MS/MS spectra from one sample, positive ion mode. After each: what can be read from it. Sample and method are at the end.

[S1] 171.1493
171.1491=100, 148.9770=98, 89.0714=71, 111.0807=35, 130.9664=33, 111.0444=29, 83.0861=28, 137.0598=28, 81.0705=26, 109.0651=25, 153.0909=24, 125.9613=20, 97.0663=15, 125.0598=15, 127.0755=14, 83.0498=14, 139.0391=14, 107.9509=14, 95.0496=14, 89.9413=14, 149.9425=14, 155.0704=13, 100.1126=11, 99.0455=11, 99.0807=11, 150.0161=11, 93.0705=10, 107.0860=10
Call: Best ion formula, uncertain: C9H19N2O+. Some main peaks are unassigned, so the spectrum may be mixed. Retention time: 46 s.

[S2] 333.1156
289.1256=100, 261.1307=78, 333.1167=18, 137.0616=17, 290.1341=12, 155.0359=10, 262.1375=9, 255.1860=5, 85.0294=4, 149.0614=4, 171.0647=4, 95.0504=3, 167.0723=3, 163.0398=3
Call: Tentatively O=C(O)C(=O)OCCOCCOCCOCCOCCO (C12H22O9, [M+Na]+). (p = 0.63). Retention time: 45 s.
Structure candidates for C12H22O9 [M+Na]+, most likely first: O=C(O)C(=O)OCCOCCOCCOCCOCCO: 0.63; not listed: 0.37
Peak assignments: 333.1167: C12H22NaO9+ (precursor); 289.1256: C11H22NaO7+ (CO2 lost); 261.1307: C10H22NaO6+ (C2O3 lost); 171.0647: C8H11O4+ (C4H11NaO5 lost); 85.0294: C4H5O2+

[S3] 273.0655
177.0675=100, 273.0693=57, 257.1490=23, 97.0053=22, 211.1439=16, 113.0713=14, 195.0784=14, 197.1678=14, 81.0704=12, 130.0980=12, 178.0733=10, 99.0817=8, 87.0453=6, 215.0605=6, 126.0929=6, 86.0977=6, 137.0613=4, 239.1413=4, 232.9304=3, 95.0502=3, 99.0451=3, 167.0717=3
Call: Small ions: 113.0713 C5H9N2O+, 81.0704 C6H9+. No confident formula. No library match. Retention time: 43 s.

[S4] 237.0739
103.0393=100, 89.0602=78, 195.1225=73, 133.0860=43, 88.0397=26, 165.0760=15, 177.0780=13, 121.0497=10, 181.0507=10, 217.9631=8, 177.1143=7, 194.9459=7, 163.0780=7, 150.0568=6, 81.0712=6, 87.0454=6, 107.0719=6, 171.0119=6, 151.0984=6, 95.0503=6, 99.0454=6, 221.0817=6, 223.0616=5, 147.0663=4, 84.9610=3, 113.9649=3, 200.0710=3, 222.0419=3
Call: Small ions: 103.0393 C4H7O3+, 95.0503 C6H7O+, 89.0602 C4H9O2+, 88.0397 C3H6NO2+. No confident formula. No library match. Retention time: 44 s.

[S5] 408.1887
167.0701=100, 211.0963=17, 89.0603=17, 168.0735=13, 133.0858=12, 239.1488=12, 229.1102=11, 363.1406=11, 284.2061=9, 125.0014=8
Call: Likely formula C17H26O10 ([M+NH4]+, ion C17H30NO10+). This scan alone may not settle the call. (p = 0.72). Retention time: 47 s.
Structure candidates for C17H26O10 [M+NH4]+, most likely first: COc1cc(CC(O)CO)cc(OC)c1OC1OC(CO)C(O)C(O)C1O: 0.38; Todatriol glucoside, COc1cc(CC(O)COC2OC(CO)C(O)C(O)C2O)cc(O)c1OC: 0.07; COc1cc(CC(O)COC2OC(CO)C(O)C(O)C2O)cc(OC)c1O: 0.04; not listed: 0.51
Peak assignments: 239.1488: C10H23O6+ (C7H7NO4 lost); 229.1102: C14H15NO2+•; 211.0963: C11H15O4+ (C6H15NO6 lost); 167.0701: C9H11O3+; 89.0603: C4H9O2+

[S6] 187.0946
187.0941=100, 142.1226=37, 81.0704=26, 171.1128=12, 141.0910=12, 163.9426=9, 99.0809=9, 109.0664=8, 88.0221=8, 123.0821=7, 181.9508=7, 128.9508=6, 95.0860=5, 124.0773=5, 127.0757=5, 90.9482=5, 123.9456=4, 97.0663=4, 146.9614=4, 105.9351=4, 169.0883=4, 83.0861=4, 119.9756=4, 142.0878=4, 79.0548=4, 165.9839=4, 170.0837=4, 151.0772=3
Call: No confident formula. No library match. Retention time: 46 s.

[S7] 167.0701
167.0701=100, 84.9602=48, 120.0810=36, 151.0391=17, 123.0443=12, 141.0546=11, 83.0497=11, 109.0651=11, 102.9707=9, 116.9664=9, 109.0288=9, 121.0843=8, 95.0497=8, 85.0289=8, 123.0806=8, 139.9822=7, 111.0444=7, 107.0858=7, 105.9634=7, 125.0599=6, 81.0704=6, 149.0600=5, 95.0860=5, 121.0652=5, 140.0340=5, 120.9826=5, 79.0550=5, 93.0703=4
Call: Neutral losses: H2O to 149.0600, C2H2O to 125.0599, CO2 to 123.0806, C3H2O3 to 81.0704. Small ions: 121.0652 C8H9O+, 111.0444 C6H7O2+, 109.0288 C6H5O2+, 107.0858 C8H11+, 95.0860 C7H11+, 95.0497 C6H7O+, 93.0703 C7H9+, 85.0289 C4H5O2+, 83.0497 C5H7O+, 81.0704 C6H9+, 79.0550 C6H7+. No confident formula. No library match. Retention time: 39 s.

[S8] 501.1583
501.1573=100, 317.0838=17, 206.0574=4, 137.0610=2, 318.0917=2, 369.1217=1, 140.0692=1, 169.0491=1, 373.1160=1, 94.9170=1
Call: Tentatively COc1cc(OC)c(OC2OC(COC3OCC(O)(CO)C3O)C(O)C(O)C2O)c(OC)c1 or a related isomer (C20H30O13, [M+Na]+). Likely class: Organooxygen compounds. (p = 0.51). Retention time: 43 s.
Peak assignments: 501.1573: C20H30NaO13+ (precursor); 317.0838: C11H18NaO9+ (C9H12O4 lost); 206.0574: C11H10O4+•; 169.0491: C8H9O4+

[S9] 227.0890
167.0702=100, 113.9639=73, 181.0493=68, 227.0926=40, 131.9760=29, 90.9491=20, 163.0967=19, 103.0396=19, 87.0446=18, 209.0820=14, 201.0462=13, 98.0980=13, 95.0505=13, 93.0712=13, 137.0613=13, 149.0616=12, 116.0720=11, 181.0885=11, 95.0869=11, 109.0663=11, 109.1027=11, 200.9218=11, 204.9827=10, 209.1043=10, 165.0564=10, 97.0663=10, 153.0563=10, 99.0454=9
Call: Composition C9H16NaO5+; not identified further. Another ion of the same compound would help confirm this. Some main peaks are unassigned, so the spectrum may be mixed. Retention time: 41 s.

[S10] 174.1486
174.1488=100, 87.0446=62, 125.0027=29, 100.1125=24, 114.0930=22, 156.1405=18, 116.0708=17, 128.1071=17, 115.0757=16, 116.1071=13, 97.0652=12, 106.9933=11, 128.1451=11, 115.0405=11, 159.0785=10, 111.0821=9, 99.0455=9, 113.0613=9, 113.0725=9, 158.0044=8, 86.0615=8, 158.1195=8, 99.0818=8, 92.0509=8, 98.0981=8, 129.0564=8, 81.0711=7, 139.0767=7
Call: Composition C9H20NO2+; not identified further. This scan alone may not settle the call. Retention time: 42 s.

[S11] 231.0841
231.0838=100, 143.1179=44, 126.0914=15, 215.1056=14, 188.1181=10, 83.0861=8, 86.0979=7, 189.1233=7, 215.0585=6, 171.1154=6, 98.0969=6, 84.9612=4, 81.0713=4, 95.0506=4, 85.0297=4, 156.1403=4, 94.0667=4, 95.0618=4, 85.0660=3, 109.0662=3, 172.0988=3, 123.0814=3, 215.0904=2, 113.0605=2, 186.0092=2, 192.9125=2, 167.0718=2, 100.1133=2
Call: No confident formula. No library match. Retention time: 44 s.

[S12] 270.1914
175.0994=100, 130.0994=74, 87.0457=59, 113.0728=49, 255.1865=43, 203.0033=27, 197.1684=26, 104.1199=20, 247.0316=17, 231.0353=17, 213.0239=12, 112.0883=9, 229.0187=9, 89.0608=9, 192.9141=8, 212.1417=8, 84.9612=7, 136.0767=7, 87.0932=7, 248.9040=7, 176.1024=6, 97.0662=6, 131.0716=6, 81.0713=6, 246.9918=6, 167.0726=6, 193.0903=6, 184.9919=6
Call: Best ion formula, uncertain: C11H28NO6+. This scan alone may not settle the call. Some main peaks are unassigned, so the spectrum may be mixed. Retention time: 42 s.

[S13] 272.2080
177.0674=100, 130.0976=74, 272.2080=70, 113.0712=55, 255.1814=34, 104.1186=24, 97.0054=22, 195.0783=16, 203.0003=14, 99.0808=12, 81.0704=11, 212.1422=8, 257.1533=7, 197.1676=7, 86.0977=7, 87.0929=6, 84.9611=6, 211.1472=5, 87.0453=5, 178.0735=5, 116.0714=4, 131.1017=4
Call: Neutral losses: NH3 to 255.1814. Small ions: 130.0976 C5H12N3O+, 113.0712 C5H9N2O+, 104.1186 C4H14N3+. No confident formula. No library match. Retention time: 39 s.

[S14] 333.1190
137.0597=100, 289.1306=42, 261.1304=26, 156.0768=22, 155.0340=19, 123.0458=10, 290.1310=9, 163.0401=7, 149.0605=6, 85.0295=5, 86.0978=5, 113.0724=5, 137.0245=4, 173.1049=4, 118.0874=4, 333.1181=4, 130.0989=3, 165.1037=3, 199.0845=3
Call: Neutral losses: CO2 to 289.1306. Small ions: 156.0768 C6H10N3O2+. Formula candidates: C15H17N4O5+, score 0.24. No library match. Retention time: 39 s.

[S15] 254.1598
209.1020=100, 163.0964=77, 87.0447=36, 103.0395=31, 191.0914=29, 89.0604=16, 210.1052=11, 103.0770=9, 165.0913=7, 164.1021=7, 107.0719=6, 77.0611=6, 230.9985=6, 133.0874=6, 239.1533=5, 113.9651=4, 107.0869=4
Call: Likely formula C10H20O6 ([M+NH4]+, ion C10H24NO6+). (p = 0.80). Retention time: 41 s.
Peak assignments: 209.1020: C8H17O6+ (C2H7N lost); 191.0914: C8H15O5+ (C2H9NO lost); 165.0913: C10H13O2+ (H11NO4 lost); 163.0964: C7H15O4+ (C3H9NO2 lost); 103.0395: C4H7O3+ (C6H17NO3 lost); 89.0604: C4H9O2+ (C6H15NO4 lost); 87.0447: C4H7O2+ (C6H17NO4 lost)

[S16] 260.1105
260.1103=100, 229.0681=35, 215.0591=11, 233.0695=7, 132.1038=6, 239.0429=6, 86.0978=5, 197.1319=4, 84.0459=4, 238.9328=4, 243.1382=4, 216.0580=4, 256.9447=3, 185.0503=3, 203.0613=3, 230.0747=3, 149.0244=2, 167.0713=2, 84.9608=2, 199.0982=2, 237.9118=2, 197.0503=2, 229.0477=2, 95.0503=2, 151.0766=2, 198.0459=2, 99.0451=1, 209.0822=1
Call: Composition C9H19NNaO6+; not identified further. Another ion of the same compound would help confirm this. Retention time: 46 s.

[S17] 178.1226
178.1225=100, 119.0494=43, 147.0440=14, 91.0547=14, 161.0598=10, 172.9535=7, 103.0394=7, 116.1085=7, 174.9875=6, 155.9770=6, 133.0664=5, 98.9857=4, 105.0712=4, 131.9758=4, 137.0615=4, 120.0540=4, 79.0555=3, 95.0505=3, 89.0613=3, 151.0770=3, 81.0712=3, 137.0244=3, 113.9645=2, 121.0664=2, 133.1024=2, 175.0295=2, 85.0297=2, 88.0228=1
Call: Composition C11H16NO+; not identified further. Retention time: 39 s.

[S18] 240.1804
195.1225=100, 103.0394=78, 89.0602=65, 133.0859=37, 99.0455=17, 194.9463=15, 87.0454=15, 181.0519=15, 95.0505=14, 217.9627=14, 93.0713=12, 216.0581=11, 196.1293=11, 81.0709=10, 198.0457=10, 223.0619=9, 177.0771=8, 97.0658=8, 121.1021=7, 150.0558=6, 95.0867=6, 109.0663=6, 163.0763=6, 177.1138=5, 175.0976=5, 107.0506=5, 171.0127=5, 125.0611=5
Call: Likely 3,6,9,12-Tetraoxatetradecan-1-ol, CCOCCOCCOCCOCCO (C10H22O5, [M+NH4]+). Likely class: Organooxygen compounds. This scan alone may not settle the call. (p = 0.72). Retention time: 44 s.
Structure candidates for C10H22O5 [M+NH4]+, most likely first: 3,6,9,12-Tetraoxatetradecan-1-ol, CCOCCOCCOCCOCCO: 0.72; not listed: 0.28
Peak assignments: 195.1225: C8H19O5+ (C2H7N lost); 121.1021: C9H13+ (CH13NO5 lost); 103.0394: C4H7O3+ (C6H19NO2 lost); 97.0658: C6H9O+ (C4H17NO4 lost); 89.0602: C4H9O2+ (C6H17NO3 lost); 81.0709: C6H9+ (C4H17NO5 lost)

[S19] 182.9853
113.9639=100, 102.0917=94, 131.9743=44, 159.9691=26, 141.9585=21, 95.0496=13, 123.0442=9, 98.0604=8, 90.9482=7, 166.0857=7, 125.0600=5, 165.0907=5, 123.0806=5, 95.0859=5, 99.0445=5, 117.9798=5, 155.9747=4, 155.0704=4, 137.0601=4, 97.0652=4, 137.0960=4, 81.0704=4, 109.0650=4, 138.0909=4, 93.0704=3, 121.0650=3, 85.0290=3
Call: Reads as iron adduct ion (FeC5H7N2O2+). (p = 0.70). Retention time: 43 s.

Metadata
Species: Homo sapiens
Acquired on: Q Exactive
Preparation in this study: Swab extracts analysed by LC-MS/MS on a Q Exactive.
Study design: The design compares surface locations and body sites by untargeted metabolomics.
Material: skin swab
Area: right
Data set: MS Human habitat Group 3
Keywords: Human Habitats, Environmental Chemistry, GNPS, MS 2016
